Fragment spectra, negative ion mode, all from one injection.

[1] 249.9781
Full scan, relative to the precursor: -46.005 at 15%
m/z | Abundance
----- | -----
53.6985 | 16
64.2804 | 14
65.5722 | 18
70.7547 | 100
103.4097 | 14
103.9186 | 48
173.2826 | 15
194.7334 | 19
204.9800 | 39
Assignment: Reads as inorganic or metal-containing ion. A better scan would help confirm this. It comes off at 320 s. Collision energy 21.5.

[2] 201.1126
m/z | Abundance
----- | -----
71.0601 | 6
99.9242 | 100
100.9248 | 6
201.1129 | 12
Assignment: Reads as inorganic or metal-containing ion. A better scan would help confirm this. The spectrum may be mixed. It comes off at 320 s. Collision energy 21.5.

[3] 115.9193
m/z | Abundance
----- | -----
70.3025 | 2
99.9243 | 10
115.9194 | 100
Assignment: Reads as inorganic or metal-containing ion. A better scan would help confirm this. It comes off at 321 s. Collision energy 21.5.

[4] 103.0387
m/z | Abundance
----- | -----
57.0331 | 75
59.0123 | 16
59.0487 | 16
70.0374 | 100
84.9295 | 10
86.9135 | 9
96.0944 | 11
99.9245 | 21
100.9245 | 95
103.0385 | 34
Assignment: Mass differences fit CH2O2 to 57.0331. The spectrum may be mixed. It comes off at 322 s. Collision energy 21.5.

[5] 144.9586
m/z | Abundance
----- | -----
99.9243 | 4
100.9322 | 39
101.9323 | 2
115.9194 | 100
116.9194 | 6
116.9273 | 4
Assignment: Reads as inorganic or metal-containing ion. The spectrum may be mixed. It comes off at 322 s. Collision energy 21.5.

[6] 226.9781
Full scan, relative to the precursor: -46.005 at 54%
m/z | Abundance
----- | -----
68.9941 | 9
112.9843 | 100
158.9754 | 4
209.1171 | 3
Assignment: Reads as inorganic or metal-containing ion. A better scan would help confirm this. It comes off at 323 s. Collision energy 21.5.

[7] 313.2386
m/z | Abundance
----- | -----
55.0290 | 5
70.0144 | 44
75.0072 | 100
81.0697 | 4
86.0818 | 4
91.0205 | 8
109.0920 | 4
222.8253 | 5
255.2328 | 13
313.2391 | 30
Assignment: Ion C18H33O4-, likely [M-H]- of C18H34O4; structure open. Some main peaks are unassigned, so the spectrum may be mixed. It comes off at 323 s. Collision energy 21.5.

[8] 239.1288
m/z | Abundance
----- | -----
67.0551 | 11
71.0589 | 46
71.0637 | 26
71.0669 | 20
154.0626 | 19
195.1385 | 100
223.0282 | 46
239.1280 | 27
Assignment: Mass differences fit CO2 to 195.1385. The ion is C13H19O4-. A better scan would help confirm this. It comes off at 323 s. Collision energy 21.5.

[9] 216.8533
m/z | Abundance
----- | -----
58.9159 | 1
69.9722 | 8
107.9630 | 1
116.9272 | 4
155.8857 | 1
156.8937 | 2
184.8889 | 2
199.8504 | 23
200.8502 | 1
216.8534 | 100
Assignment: Reads as inorganic or metal-containing ion. It comes off at 324 s. Collision energy 21.5.

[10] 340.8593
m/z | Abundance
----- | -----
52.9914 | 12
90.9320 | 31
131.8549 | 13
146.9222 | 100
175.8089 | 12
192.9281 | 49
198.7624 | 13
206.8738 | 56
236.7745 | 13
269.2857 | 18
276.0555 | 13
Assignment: Reads as inorganic or metal-containing ion. It comes off at 325 s. Collision energy 21.5.

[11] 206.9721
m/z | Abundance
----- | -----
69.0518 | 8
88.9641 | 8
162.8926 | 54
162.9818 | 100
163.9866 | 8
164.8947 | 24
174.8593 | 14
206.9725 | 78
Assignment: Reads as inorganic or metal-containing ion. It comes off at 325 s. Collision energy 21.5.

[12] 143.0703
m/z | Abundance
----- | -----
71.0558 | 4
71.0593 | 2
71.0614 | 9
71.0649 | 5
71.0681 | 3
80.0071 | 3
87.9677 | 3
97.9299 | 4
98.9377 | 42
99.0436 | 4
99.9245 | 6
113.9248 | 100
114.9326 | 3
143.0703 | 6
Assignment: Reads as inorganic or metal-containing ion. The spectrum may be mixed. It comes off at 325 s. Collision energy 21.5.

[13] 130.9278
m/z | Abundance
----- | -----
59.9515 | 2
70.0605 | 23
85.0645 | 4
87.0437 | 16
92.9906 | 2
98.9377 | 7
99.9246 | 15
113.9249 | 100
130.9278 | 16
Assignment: Reads as inorganic or metal-containing ion. It comes off at 326 s. Collision energy 21.5.

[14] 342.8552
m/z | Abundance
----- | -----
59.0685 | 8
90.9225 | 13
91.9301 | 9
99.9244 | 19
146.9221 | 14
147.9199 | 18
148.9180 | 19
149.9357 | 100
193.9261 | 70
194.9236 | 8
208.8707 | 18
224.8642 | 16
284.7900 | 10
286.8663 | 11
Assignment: Reads as inorganic or metal-containing ion. It comes off at 326 s. Collision energy 21.5.

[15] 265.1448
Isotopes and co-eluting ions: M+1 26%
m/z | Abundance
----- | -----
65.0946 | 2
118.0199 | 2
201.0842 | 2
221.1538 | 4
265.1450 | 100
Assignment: Mass differences fit CO2 to 221.1538. The ion is C15H21O4-. It comes off at 326 s. Collision energy 21.5.

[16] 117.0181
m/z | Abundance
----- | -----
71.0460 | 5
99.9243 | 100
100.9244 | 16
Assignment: Reads as inorganic or metal-containing ion. The spectrum may be mixed. It comes off at 326 s. Collision energy 21.5.

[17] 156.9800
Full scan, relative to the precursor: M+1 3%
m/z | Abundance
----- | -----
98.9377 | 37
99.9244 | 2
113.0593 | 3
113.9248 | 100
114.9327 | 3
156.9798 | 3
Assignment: Reads as inorganic or metal-containing ion. It comes off at 327 s. Collision energy 21.5.

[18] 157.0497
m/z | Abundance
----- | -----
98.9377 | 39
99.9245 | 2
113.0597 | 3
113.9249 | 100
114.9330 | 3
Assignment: Reads as inorganic or metal-containing ion. The spectrum may be mixed. It comes off at 328 s. Collision energy 21.5.

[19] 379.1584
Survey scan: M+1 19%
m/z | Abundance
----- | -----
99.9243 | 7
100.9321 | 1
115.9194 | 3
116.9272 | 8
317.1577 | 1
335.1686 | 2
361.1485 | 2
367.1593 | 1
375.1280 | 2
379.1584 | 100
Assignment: Mass differences fit H2O to 361.1485, CO2 to 335.1686. It comes off at 328 s. Collision energy 21.5.

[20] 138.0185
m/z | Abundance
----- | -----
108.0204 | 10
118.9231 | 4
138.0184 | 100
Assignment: Reads as inorganic or metal-containing ion. A better scan would help confirm this. It comes off at 328 s. Collision energy 21.5.

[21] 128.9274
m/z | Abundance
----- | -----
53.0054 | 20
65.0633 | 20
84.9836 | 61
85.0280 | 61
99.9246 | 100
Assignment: Reads as inorganic or metal-containing ion. A better scan would help confirm this. The spectrum may be mixed. It comes off at 329 s. Collision energy 21.5.

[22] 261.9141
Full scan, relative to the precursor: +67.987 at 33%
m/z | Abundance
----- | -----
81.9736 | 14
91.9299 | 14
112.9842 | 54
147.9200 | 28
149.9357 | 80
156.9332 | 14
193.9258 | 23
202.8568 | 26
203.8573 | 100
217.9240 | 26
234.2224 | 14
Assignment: Reads as inorganic or metal-containing ion. It comes off at 329 s. Collision energy 21.5.

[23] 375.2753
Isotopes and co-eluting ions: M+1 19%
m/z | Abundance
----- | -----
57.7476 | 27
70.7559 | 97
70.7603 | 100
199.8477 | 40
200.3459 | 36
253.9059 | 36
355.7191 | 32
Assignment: Tentative composition C20H39O6-. Some main peaks are unassigned, so the spectrum may be mixed. It comes off at 329 s. Collision energy 21.5.

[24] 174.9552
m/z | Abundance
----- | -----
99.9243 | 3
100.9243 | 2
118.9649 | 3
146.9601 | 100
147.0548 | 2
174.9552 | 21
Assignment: Reads as inorganic or metal-containing ion. It comes off at 330 s. Collision energy 21.5.

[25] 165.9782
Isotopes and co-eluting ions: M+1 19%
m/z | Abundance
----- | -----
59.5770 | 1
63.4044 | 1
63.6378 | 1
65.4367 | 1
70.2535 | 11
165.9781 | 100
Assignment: Reads as inorganic or metal-containing ion. A better scan would help confirm this. It comes off at 330 s. Collision energy 21.5.

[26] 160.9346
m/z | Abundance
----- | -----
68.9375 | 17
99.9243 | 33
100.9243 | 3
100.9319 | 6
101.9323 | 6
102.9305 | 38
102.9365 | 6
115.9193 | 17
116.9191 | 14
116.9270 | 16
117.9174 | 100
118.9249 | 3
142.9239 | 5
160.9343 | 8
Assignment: Reads as inorganic or metal-containing ion. The spectrum may be mixed. It comes off at 330 s. Collision energy 21.5.

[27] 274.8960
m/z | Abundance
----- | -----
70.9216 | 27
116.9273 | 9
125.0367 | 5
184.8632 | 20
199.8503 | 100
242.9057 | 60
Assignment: Reads as inorganic or metal-containing ion. It comes off at 331 s. Collision energy 21.5.

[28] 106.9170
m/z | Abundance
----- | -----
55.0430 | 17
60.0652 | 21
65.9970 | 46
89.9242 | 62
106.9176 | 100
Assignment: Reads as inorganic or metal-containing ion. A better scan would help confirm this. It comes off at 331 s. Collision energy 21.5.

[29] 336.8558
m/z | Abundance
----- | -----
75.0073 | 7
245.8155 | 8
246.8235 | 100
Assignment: Reads as inorganic or metal-containing ion. It comes off at 331 s. Collision energy 21.5.

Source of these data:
Species: Solanum lycopersicum
Acquired on: Thermo Q Exactive Plus Orbitrap
Preparation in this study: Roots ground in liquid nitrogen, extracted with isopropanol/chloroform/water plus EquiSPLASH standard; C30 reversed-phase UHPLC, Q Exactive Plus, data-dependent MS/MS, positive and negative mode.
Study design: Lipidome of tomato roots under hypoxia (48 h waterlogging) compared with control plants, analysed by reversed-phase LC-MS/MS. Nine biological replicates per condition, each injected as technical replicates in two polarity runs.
This injection: method: C30 reversed phase, negative mode; treatment: control (no waterlogging); extract: isopropanol/chloroform/methanol lipid extraction; strain: Moneymaker; material: roots
Dataset: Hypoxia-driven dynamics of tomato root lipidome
